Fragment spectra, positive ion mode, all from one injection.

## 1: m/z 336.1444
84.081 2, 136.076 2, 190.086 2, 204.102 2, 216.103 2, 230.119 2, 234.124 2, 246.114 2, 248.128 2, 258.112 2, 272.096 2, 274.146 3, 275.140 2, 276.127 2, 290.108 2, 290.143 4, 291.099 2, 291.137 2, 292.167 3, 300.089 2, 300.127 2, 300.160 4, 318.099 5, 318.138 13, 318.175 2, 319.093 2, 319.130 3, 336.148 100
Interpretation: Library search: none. Formula: undetermined. Neutral losses: C5H8O4 to 204.102, C6H10O4 to 190.086. By mass alone: 136.076 C8H10NO+, 84.081 C5H10N+. Often a marker: 136.076 (tyrosine immonium); isomers are possible. Observed at 147 s.

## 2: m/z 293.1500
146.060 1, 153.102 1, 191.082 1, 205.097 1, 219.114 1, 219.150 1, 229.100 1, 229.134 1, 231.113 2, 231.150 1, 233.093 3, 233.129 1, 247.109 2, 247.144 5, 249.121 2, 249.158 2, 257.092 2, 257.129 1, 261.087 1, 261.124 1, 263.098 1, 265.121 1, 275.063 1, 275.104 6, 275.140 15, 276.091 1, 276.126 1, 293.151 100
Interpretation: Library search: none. Formula: undetermined. Neutral losses: H2O to 275.140, CH2O2 to 247.144. By mass alone: 153.102 C8H13N2O+. Observed at 152 s.

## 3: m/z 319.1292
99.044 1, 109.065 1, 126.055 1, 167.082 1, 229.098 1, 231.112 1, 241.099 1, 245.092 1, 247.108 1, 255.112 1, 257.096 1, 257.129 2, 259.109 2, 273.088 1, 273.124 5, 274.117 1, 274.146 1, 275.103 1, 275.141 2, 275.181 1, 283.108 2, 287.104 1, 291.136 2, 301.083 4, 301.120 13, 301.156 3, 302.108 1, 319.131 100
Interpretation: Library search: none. Formula: undetermined. Neutral losses: 2 H2O to 283.108, CH2O2 to 273.124, CH2O2 + H2O to 255.112. By mass alone: 126.055 C6H8NO2+, 109.065 C7H9O+, 99.044 C5H7O2+. Observed at 156 s.

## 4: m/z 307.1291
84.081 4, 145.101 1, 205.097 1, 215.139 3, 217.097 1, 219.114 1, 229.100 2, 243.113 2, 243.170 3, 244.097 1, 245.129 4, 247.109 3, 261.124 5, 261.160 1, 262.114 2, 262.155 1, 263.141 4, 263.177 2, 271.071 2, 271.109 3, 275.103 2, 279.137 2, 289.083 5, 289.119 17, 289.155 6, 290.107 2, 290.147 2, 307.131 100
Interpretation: The ion is C15H19N2O5+. This scan alone may not settle the call. Observed at 158 s.

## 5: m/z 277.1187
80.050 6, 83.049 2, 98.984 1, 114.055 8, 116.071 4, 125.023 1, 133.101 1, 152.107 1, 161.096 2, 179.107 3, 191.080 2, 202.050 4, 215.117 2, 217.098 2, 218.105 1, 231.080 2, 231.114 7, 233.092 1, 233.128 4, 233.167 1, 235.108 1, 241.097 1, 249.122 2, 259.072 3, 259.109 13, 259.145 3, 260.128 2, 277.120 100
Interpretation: Ion C14H17N2O4+, likely [M+H]+ of C14H16N2O4; structure open. This scan alone may not settle the call. Estimated probability 0.74. Observed at 159 s.
Annotated peaks: 80.050 C5H6N+ | 83.049 C5H7O+ | 114.055 C5H8NO2+ | 116.071 C5H10NO2+ | 125.023 C6H5O3+ | 133.101 C10H13+ | 152.107 C9H14NO+ | 161.096 C11H13O+ | 179.107 C11H15O2+ (C3H2N2O2 lost) | 202.050 C11H8NO3+ (C3H9NO lost) | 215.117 C13H15N2O+ (CH2O3 lost) | 217.098 C12H13N2O2+ (C2H4O2 lost) | 231.114 C13H15N2O2+ (CH2O2 lost) | 233.092 C12H13N2O3+ (C2H4O lost) | 233.128 C13H17N2O2+ (CO2 lost) | 235.108 C12H15N2O3+ (C2H2O lost) | 241.097 C14H13N2O2+ (2 H2O lost) | 259.109 C14H15N2O3+ (H2O lost) | 277.120 precursor

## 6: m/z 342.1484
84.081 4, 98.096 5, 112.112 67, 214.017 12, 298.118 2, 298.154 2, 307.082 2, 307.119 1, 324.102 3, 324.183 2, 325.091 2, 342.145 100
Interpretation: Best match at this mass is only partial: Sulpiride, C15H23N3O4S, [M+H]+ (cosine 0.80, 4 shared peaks). Formula candidates: C15H24N3O4S+ 0.32; C23H20NO2+ 0.09. By mass alone: 112.112 C7H14N+, 98.096 C6H12N+, 84.081 C5H10N+. Observed at 159 s.

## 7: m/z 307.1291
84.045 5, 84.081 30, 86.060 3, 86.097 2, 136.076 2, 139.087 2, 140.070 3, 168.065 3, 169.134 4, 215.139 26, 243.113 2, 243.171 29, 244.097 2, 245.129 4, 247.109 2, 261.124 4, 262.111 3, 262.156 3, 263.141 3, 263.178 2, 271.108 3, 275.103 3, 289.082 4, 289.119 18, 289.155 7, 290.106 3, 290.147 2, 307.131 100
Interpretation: Best ion formula, uncertain: C15H19N2O5+. Observed at 165 s.

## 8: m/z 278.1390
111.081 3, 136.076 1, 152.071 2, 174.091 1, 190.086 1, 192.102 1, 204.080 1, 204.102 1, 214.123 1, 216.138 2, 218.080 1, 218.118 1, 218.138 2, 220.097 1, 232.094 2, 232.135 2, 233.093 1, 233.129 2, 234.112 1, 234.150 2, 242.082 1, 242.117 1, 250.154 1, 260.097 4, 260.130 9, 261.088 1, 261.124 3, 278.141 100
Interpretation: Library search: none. Formula: undetermined. Neutral losses: 2 H2O to 242.117, CO2 to 234.150, C2H4O2 to 218.118, CH2O2 + H2O to 214.123. By mass alone: 174.091 C11H12NO+, 152.071 C8H10NO2+, 136.076 C8H10NO+, 111.081 C7H11O+. Observed at 166 s.

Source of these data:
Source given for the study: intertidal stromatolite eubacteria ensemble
Instrument: Q Exactive
Sample metadata: extract: methanol (100%); setting: stromatolite barrage pool; method: C18 reverse phase, positive ESI, Q Exactive; site: S5; material: pool water (dissolved organic matter)
Project: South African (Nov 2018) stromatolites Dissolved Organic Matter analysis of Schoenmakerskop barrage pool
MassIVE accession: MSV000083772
